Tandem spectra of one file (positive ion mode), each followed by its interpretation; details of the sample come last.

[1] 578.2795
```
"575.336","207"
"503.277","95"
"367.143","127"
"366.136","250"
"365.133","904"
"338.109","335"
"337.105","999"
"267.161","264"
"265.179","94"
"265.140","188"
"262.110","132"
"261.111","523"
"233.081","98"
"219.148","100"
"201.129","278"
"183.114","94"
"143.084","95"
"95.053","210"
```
Best ion formula, uncertain: C26H44NO13+. Another ion of the same compound would help confirm this. It comes off at 5.4 min.

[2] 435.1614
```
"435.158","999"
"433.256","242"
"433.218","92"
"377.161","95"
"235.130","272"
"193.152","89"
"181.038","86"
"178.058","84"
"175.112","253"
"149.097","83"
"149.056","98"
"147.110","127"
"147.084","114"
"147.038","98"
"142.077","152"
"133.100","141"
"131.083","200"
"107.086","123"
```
Low-mass fragments fit 107.086 C8H11+. It comes off at 5.1 min.

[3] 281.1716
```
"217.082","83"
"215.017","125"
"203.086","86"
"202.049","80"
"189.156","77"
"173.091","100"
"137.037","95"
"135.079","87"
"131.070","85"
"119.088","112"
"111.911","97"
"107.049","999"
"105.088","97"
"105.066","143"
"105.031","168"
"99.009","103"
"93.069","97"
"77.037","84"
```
Best ion formula, uncertain: C14H26NaO4+. Estimated probability 0.66. It comes off at 5.3 min.

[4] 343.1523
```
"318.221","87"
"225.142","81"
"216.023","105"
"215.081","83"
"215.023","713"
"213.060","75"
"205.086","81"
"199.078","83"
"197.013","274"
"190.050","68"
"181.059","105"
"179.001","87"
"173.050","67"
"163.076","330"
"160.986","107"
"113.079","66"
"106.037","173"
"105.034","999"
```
Ion C20H23O5+, likely [M+H]+ of C20H22O5; structure open. Some main peaks are unassigned, so the spectrum may be mixed. It comes off at 4.9 min.

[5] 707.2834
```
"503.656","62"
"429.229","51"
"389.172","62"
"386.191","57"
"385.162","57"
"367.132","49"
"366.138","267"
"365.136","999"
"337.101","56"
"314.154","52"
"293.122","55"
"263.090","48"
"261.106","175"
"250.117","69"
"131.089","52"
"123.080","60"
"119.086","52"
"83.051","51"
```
Low-mass fragments fit 123.080 C8H11O+, 119.086 C9H11+. It comes off at 4.9 min.

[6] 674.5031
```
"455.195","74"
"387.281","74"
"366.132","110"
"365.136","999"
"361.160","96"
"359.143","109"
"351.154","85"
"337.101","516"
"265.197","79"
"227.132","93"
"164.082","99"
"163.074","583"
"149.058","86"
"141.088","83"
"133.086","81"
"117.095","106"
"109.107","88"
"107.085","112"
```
Low-mass fragments fit 133.086 C6H13O3+, 107.085 C8H11+. It comes off at 5.8 min.

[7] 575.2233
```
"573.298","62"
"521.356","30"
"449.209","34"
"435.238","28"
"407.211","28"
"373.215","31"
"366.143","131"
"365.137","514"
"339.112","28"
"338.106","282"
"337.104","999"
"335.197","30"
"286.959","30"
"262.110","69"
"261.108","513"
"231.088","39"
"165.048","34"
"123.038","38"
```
Ion C31H36NaO9+, likely [M+Na]+ of C31H36O9; structure open. Estimated probability 0.76. It comes off at 5.4 min.

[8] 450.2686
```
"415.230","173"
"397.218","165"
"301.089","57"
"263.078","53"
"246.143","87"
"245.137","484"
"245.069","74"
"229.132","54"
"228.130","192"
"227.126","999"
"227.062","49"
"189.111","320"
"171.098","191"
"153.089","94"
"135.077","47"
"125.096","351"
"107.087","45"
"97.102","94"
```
Losses from the precursor: H2O + NH3 to 415.230. Peaks explained: 245.137 C12H21O5+, 227.126 C12H19O4+, 189.111 C9H17O4+, 125.096 C8H13O+. Best ion formula, uncertain: C21H40NO9+. It comes off at 5.2 min.

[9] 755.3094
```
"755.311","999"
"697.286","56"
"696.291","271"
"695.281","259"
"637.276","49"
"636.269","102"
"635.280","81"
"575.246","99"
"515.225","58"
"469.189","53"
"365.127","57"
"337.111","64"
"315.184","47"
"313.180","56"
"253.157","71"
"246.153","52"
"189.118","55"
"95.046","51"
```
Losses from the precursor: C6H12O6 to 575.246. Best ion formula, uncertain: C34H52NaO17+. This scan alone may not settle the call. It comes off at 5.7 min.

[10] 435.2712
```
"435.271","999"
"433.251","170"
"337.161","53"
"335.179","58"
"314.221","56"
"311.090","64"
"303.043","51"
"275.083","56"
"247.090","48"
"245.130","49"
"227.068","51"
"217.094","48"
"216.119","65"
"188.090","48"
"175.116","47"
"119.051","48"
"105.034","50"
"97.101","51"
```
Low-mass fragments fit 97.101 C7H13+. It comes off at 5.3 min.

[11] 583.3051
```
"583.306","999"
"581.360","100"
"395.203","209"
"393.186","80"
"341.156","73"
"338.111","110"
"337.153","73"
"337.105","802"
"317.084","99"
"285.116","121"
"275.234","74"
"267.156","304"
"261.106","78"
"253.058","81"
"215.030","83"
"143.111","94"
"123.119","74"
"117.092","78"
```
Best ion formula, uncertain: C28H48NaO11+. Another ion of the same compound would help confirm this. It comes off at 5.8 min.

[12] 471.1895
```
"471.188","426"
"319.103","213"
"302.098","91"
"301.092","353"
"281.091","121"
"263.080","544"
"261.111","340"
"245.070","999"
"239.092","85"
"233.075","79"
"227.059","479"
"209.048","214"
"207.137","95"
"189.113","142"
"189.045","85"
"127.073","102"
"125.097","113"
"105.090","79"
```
Low-mass fragments fit 105.090 C5H13O2+. It comes off at 5.1 min.

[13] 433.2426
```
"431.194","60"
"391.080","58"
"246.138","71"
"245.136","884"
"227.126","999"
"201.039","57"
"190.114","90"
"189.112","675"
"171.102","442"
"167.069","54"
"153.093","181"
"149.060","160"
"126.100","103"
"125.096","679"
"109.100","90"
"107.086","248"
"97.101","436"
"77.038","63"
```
Best ion formula, uncertain: C21H37O9+. This scan alone may not settle the call. Estimated probability 0.89. It comes off at 5.1 min.

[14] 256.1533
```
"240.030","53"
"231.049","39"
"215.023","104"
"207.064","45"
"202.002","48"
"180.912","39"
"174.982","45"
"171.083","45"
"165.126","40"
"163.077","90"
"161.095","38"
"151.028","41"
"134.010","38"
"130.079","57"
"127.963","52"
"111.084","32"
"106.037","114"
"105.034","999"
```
Best ion formula, uncertain: C13H22NO4+. Likely class: Benzene and substituted derivatives. Estimated probability 0.68. It comes off at 4.9 min.

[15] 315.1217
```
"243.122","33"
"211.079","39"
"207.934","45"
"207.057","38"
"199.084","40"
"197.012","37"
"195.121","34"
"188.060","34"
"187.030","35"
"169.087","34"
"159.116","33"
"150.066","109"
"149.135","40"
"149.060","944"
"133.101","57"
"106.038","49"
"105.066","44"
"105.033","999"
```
[M+H]+ of C18H18O5; best candidate, uncertain: Diethylene glycol dibenzoate, O=C(OCCOCCOC(=O)c1ccccc1)c1ccccc1. Likely class: Benzene and substituted derivatives. Estimated probability 0.54. It comes off at 4.8 min.
Chance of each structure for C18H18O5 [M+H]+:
Diethylene glycol dibenzoate, O=C(OCCOCCOC(=O)c1ccccc1)c1ccccc1: 54%
2-[2-(2-benzoyloxyethoxy)ethyl]benzoic acid, O=C(OCCOCCc1ccccc1C(=O)O)c1ccccc1: 10%
something else: 36%

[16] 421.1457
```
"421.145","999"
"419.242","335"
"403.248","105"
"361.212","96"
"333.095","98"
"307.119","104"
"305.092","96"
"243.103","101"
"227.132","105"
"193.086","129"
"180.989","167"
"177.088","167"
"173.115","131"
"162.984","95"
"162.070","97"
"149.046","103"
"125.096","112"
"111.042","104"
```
Best ion formula, uncertain: C19H26NaO9+. This scan alone may not settle the call. It comes off at 4.8 min.

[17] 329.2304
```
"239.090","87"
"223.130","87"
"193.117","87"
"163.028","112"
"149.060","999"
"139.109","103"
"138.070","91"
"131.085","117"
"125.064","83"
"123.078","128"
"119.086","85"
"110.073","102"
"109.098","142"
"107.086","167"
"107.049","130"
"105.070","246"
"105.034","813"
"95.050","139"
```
Best ion formula, uncertain: C18H33O5+. Estimated probability 0.59. It comes off at 5.2 min.

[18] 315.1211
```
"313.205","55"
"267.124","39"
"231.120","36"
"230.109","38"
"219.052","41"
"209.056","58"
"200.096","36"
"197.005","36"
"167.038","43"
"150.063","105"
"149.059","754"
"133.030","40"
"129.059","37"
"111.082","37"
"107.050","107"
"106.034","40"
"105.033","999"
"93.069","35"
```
[M+H]+ of C18H18O5; best candidate, uncertain: Diethylene glycol dibenzoate, O=C(OCCOCCOC(=O)c1ccccc1)c1ccccc1. Likely class: Benzene and substituted derivatives. Estimated probability 0.63. It comes off at 5.3 min.
Chance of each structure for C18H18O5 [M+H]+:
Diethylene glycol dibenzoate, O=C(OCCOCCOC(=O)c1ccccc1)c1ccccc1: 63%
2-[2-(2-benzoyloxyethoxy)ethyl]benzoic acid, O=C(OCCOCCc1ccccc1C(=O)O)c1ccccc1: 7%
something else: 30%

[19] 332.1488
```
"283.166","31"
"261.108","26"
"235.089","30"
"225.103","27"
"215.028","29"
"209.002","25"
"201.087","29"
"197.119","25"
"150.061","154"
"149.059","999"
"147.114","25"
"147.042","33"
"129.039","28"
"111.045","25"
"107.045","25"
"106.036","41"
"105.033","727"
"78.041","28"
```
[M+NH4]+ of C18H18O5, probably Diethylene glycol dibenzoate, O=C(OCCOCCOC(=O)c1ccccc1)c1ccccc1. Likely class: Benzene and substituted derivatives. This scan alone may not settle the call. Estimated probability 0.85. It comes off at 5.9 min.
Chance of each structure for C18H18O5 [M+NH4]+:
Diethylene glycol dibenzoate, O=C(OCCOCCOC(=O)c1ccccc1)c1ccccc1: 85%
something else: 15%

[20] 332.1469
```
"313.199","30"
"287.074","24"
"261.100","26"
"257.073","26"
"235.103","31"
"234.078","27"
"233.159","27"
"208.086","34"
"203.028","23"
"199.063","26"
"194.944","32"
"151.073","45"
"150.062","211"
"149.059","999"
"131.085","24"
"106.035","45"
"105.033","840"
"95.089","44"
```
[M+NH4]+ of C18H18O5, probably Diethylene glycol dibenzoate, O=C(OCCOCCOC(=O)c1ccccc1)c1ccccc1. Likely class: Benzene and substituted derivatives. This scan alone may not settle the call. Estimated probability 0.85. It comes off at 4.8 min.
Chance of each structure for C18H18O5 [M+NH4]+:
Diethylene glycol dibenzoate, O=C(OCCOCCOC(=O)c1ccccc1)c1ccccc1: 85%
something else: 15%

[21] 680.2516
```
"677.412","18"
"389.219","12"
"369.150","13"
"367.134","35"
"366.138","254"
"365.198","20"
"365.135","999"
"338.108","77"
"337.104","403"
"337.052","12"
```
Candidate ion formulas, none certain: C30H43NNaO15+, score 0.26. It comes off at 5.8 min.

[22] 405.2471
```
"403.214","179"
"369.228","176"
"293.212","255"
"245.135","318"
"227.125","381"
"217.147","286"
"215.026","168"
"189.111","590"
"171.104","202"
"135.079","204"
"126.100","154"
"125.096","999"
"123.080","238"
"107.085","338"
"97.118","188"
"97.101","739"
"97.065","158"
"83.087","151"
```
Assigned ions: 189.111 C9H17O4+, 125.096 C8H13O+, 107.085 C8H11+, 97.101 C7H13+. Best ion formula, uncertain: C20H37O8+. Estimated probability 0.80. It comes off at 5.0 min.

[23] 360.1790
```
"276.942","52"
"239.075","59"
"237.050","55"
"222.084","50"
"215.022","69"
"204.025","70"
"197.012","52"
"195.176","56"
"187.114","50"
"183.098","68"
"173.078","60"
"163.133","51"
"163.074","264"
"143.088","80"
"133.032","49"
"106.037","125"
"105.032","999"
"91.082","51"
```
Best ion formula, uncertain: C20H26NO5+. It comes off at 4.9 min.

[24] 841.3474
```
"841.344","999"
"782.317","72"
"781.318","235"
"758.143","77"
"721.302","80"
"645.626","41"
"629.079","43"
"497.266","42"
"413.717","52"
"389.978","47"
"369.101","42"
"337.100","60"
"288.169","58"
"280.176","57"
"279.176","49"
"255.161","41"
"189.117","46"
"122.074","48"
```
Best ion formula, uncertain: C38H58NaO19+. This scan alone may not settle the call. It comes off at 5.9 min.

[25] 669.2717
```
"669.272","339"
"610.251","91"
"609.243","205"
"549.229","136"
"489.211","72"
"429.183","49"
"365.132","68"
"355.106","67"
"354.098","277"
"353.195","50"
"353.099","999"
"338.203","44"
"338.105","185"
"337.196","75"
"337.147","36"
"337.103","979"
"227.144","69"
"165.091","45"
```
Best ion formula, uncertain: C30H46NaO15+. Estimated probability 0.69. It comes off at 5.6 min.

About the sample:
Organism: Homo sapiens
Instrument: maXis
Study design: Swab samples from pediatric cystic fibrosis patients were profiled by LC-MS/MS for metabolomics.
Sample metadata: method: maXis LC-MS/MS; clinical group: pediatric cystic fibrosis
Data set: Pediatric CF samples
Tags: Cystic fibrosis, pediatric
